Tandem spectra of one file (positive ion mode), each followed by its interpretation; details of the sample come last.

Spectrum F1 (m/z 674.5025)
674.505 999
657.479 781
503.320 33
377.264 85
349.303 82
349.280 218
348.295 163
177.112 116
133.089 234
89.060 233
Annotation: Mass differences fit NH3 to 657.479. Small ions: 89.060 C4H9O2+. Elutes at 7.5 min.

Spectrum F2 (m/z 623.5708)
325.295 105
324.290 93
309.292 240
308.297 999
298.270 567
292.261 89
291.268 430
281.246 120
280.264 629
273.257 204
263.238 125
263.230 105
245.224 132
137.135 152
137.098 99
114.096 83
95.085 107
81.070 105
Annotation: Small ions: 81.070 C6H9+. Elutes at 7.5 min.

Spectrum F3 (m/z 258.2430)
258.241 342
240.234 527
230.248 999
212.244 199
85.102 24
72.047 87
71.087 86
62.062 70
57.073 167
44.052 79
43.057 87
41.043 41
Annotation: Ion C15H32NO2+, likely [M+H]+ of C15H31NO2; structure open. A better scan would help confirm this. Elutes at 7.5 min.
Assigned peaks: 258.241: C15H32NO2+ (precursor); 240.234: C15H30NO+; 230.248: C14H32NO+; 71.087: C5H11+
Possible structures for C15H31NO2 [M+H]+ (probability): CCCCCCCCCCCCN(C=O)CCO (in silico) 11%; other 89%

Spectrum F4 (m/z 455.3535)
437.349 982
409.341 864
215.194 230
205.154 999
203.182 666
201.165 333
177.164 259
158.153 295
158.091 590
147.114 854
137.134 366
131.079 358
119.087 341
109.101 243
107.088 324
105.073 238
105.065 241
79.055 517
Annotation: Composition C30H47O3+; not identified further. Elutes at 7.6 min.

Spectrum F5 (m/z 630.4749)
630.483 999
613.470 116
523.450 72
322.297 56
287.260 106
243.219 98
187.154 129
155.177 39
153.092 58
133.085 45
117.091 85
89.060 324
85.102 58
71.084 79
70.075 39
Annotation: Composition C31H68NO11+; not identified further. A better scan would help confirm this. Elutes at 7.6 min.
Assigned peaks: 630.483: C31H68NO11+ (precursor); 287.260: C17H35O3+; 153.092: C9H13O2+; 133.085: C6H13O3+; 117.091: C6H13O2+; 89.060: C4H9O2+; 85.102: C6H13+; 71.084: C5H11+

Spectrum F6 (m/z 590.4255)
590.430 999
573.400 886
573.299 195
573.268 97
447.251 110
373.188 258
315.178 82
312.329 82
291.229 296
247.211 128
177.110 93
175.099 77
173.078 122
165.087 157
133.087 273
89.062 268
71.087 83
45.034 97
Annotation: [M+NH4]+ of C31H56O9, probably CCCCCCCCCc1ccc(OCCOCCOCCOCCOCCOCCOCCOCCO)cc1. Elutes at 7.6 min.

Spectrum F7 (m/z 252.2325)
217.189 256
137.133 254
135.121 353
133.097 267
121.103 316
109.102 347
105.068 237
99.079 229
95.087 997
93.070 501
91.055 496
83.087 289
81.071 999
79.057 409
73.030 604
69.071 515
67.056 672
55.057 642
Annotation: A weak lead: FA 16:2 amide, C16H29NO, [M+H]+. Elutes at 7.6 min.
Assigned peaks: 137.133: C10H17+; 121.103: C9H13+; 109.102: C8H13+; 99.079: C6H11O+; 95.087: C7H11+; 93.070: C7H9+; 91.055: C7H7+; 83.087: C6H11+; 81.071: C6H9+; 69.071: C5H9+

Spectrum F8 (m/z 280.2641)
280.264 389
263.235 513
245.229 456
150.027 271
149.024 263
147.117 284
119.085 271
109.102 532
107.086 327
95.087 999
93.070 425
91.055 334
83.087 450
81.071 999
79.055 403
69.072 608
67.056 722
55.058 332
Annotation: Composition C18H34NO+; not identified further. Elutes at 7.6 min.
Assigned peaks: 280.264: C18H34NO+ (precursor); 245.229: C18H29+; 147.117: C11H15+; 119.085: C9H11+; 109.102: C8H13+; 107.086: C8H11+; 95.087: C7H11+; 93.070: C7H9+; 91.055: C7H7+; 83.087: C6H11+; 81.071: C6H9+; 79.055: C6H7+; 67.056: C5H7+

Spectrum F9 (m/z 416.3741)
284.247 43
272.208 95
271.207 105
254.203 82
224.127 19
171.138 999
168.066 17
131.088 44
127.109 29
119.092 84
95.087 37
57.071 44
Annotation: Tentatively 3-hydroxy decanoic acid-C14:0, CCCCCCCCCCCCCC(=O)OC(CCCCCCC)CC(=O)O or a related isomer (C24H46O4, [M+NH4]+). Elutes at 7.6 min.
Assigned peaks: 171.138: C10H19O2+; 57.071: C4H9+
Possible structures for C24H46O4 [M+NH4]+ (probability): 3-hydroxy decanoic acid-C14:0, CCCCCCCCCCCCCC(=O)OC(CCCCCCC)CC(=O)O 36%; Dilauroyl peroxide, CCCCCCCCCCCC(=O)OOC(=O)CCCCCCCCCCC 4%; other 60%

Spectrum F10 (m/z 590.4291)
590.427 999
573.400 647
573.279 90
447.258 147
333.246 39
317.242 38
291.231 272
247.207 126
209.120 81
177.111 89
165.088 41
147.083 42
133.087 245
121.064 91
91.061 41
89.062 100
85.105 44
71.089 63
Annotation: Tentatively CCCCCCCCCc1ccc(OCCOCCOCCOCCOCCOCCOCCOCCO)cc1 or a related isomer (C31H56O9, [M+NH4]+). Elutes at 7.6 min.
Assigned peaks: 590.427: C31H60NO9+ (precursor); 573.400: C31H57O9+; 447.258: C22H39O9+; 291.231: C19H31O2+; 247.207: C17H27O+; 121.064: C8H9O+
Possible structures for C31H56O9 [M+NH4]+ (probability): CCCCCCCCCc1ccc(OCCOCCOCCOCCOCCOCCOCCOCCO)cc1 43%; CCCCCCC(C)(C)c1ccc(OCCOCCOCCOCCOCCOCCOCCOCCO)cc1 11%; CCCCC(CCCC)c1ccc(OCCOCCOCCOCCOCCOCCOCCOCCO)cc1 4%; CCC(C)CCC(CC)c1ccc(OCCOCCOCCOCCOCCOCCOCCOCCO)cc1 4%; other 38%

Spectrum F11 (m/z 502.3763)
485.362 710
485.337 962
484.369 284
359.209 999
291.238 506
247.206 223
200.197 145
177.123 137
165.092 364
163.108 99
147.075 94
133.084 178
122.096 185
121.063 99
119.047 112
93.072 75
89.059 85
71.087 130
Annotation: Composition C27H52NO7+; not identified further. A better scan would help confirm this. Elutes at 7.7 min.

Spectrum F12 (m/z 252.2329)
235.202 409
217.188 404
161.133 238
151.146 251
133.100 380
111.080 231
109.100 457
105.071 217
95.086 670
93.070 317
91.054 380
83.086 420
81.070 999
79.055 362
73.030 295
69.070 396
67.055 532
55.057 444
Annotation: A weak lead: FA 16:2 amide, C16H29NO, [M+H]+. Elutes at 7.7 min.
Assigned peaks: 133.100: C10H13+; 111.080: C7H11O+; 109.100: C8H13+; 105.071: C8H9+; 95.086: C7H11+; 93.070: C7H9+; 91.054: C7H7+; 83.086: C6H11+; 81.070: C6H9+; 79.055: C6H7+; 69.070: C5H9+; 67.055: C5H7+

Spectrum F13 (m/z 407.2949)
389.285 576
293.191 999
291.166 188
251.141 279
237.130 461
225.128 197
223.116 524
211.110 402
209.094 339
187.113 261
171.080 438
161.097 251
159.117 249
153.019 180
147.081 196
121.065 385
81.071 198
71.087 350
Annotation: Best ion formula, uncertain: C28H39O2+. Elutes at 7.7 min.
Assigned peaks: 389.285: C28H37O+; 293.191: C21H25O+; 237.130: C17H17O+; 225.128: C16H17O+; 187.113: C13H15O+; 171.080: C12H11O+; 161.097: C11H13O+; 159.117: C12H15+; 147.081: C10H11O+; 121.065: C8H9O+; 81.071: C6H9+; 71.087: C5H11+

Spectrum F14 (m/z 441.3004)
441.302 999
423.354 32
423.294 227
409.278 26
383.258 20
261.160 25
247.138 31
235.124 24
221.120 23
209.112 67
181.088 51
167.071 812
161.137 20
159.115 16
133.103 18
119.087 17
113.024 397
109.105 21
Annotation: Ion C28H41O4+, likely [M+H]+ of C28H40O4; structure open. Elutes at 7.7 min.
Assigned peaks: 441.302: C28H41O4+ (precursor); 423.294: C28H39O3+; 181.088: C10H13O3+; 167.071: C9H11O3+; 113.024: C5H5O3+
Possible structures for C28H40O4 [M+H]+ (probability): C=C1CCC2C3(C)CC(C=C(C)C)OC3CCC2(C)C1Cc1c(OC)oc(C)c(C)c1=O 20%; C=C1CCC2C3(C)CC(C=C(C)C)OC3CCC2(C)C1Cc1c(OC)c(C)c(C)oc1=O 4%; C=C(C)CC1CC2C(CCC3(C)C(Cc4c(OC)oc(C)c(C)c4=O)C(=C)CCC23C)O1 4%; other 72%

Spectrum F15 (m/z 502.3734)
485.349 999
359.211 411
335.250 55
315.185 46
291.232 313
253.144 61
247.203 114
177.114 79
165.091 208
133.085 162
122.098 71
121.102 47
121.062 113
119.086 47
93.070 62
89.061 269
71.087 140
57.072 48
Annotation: Ion C27H52NO7+, likely [M+NH4]+ of C27H48O7; structure open. Likely class: Benzene and substituted derivatives. Elutes at 7.7 min.
Assigned peaks: 485.349: C27H49O7+; 253.144: C14H21O4+; 165.091: C10H13O2+; 121.102: C9H13+; 119.086: C9H11+; 93.070: C7H9+
Possible structures for C27H48O7 [M+NH4]+ (probability): CCCCCCC(C)(C)c1ccc(OCCOCCOCCOCCOCCOCCO)cc1 13%; CCCCCCCCCc1ccc(OCCOCCOCCOCCOCCOCCO)cc1 12%; other 75%

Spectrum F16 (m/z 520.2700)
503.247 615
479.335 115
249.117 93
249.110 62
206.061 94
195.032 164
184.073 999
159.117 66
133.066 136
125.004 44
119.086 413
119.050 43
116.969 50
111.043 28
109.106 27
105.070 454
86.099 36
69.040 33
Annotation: Candidate ion formulas, none certain: C31H38NO6+ (score 0.48, explains 81%); C23H42N3O8S+ (score 0.23, explains 84%); C26H43NNaO6S+ (score 0.22, explains 82%). Mass differences fit NH3 to 503.247. Small ions: 105.070 C8H9+. Elutes at 7.7 min.

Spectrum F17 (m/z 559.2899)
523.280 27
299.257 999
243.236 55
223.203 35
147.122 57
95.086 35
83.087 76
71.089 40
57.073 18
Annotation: A weak lead: LPI 15:0, C24H47O12P, [M+H]+. A better scan would help confirm this. Elutes at 7.7 min.
Assigned peaks: 299.257: C18H35O3+; 83.087: C6H11+

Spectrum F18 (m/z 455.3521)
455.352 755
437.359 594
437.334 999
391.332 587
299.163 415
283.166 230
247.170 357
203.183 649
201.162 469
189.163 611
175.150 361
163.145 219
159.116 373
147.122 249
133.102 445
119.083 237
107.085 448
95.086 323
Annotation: Composition C30H47O3+; not identified further. Elutes at 7.7 min.

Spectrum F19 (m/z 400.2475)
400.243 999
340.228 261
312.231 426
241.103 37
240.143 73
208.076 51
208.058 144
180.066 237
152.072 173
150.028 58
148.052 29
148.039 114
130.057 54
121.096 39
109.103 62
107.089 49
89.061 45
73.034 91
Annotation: Mass differences fit C2H4O2 to 340.228. Small ions: 121.096 C4H13N2O2+, 109.103 C8H13+, 89.061 C4H9O2+. Elutes at 7.7 min.

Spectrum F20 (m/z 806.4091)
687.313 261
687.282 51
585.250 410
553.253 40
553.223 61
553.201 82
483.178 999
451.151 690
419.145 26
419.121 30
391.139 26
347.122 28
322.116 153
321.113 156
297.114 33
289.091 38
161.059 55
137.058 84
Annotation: Best ion formula, uncertain: C45H60NO12+. Elutes at 7.7 min.
Assigned peaks: 687.313: C40H47O10+; 585.250: C35H37O8+; 483.178: C30H27O6+; 322.116: C12H20NO9+; 321.113: C20H17O4+; 161.059: C10H9O2+; 137.058: C8H9O2+

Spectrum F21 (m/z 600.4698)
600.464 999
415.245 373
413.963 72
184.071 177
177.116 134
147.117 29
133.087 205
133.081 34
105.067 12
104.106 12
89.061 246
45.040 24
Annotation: Small ions: 147.117 C11H15+, 89.061 C4H9O2+. Elutes at 7.8 min.

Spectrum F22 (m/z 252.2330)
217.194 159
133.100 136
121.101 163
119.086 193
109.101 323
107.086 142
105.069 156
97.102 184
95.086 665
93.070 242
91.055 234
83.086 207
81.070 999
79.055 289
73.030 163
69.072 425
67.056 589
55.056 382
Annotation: A weak lead: FA 16:2 amide, C16H29NO, [M+H]+. Elutes at 7.8 min.
Assigned peaks: 217.194: C16H25+; 133.100: C10H13+; 121.101: C9H13+; 119.086: C9H11+; 109.101: C8H13+; 107.086: C8H11+; 105.069: C8H9+; 97.102: C7H13+; 95.086: C7H11+; 93.070: C7H9+; 91.055: C7H7+; 83.086: C6H11+; 81.070: C6H9+; 79.055: C6H7+; 67.056: C5H7+

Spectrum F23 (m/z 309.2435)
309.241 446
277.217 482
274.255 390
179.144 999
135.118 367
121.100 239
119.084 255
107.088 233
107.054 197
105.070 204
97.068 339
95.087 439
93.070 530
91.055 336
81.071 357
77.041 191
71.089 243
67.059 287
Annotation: A weak lead: FA 18:3;O methyl ester, C19H32O3, [M+H]+. Elutes at 7.8 min.
Assigned peaks: 309.241: C19H33O3+ (precursor); 277.217: C18H29O2+; 179.144: C12H19O+; 135.118: C10H15+; 121.100: C9H13+; 119.084: C9H11+; 105.070: C8H9+; 95.087: C7H11+; 93.070: C7H9+; 91.055: C7H7+; 81.071: C6H9+

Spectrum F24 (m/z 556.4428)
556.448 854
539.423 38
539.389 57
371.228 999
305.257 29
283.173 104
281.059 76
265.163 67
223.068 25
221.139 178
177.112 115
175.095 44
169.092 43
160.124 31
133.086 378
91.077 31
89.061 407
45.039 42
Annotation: Likely Octaethylene glycol monododecyl ether, CCCCCCCCCCCCOCCOCCOCCOCCOCCOCCOCCOCCO or a close isomer (C28H58O9, [M+NH4]+). Elutes at 7.8 min.
Assigned peaks: 556.448: C28H62NO9+ (precursor); 371.228: C16H35O9+; 283.173: C12H27O7+; 265.163: C12H25O6+; 221.139: C10H21O5+; 177.112: C8H17O4+; 175.095: C8H15O4+; 133.086: C6H13O3+; 89.061: C4H9O2+
Possible structures for C28H58O9 [M+NH4]+ (probability): Octaethylene glycol monododecyl ether, CCCCCCCCCCCCOCCOCCOCCOCCOCCOCCOCCOCCO 72%; other 28%

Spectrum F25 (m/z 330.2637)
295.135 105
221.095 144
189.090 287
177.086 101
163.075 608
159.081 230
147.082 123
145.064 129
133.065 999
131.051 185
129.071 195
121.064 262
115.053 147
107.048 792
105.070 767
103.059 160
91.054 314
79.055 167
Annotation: Best ion formula, uncertain: C18H36NO4+. Elutes at 7.9 min.
Assigned peaks: 163.075: C10H11O2+; 159.081: C11H11O+; 147.082: C10H11O+; 145.064: C10H9O+; 133.065: C9H9O+; 129.071: C10H9+; 121.064: C8H9O+; 115.053: C9H7+; 107.048: C7H7O+; 105.070: C8H9+; 91.054: C7H7+; 79.055: C6H7+

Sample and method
Source given for the study: unidentified soil organisms
Instrument: TripleTOF 5600
Method: positive mode, TripleTOF 5600
Material: soil
Dataset: Nitrogen deposition soil samples
Tags: untargeted soil metabolomics
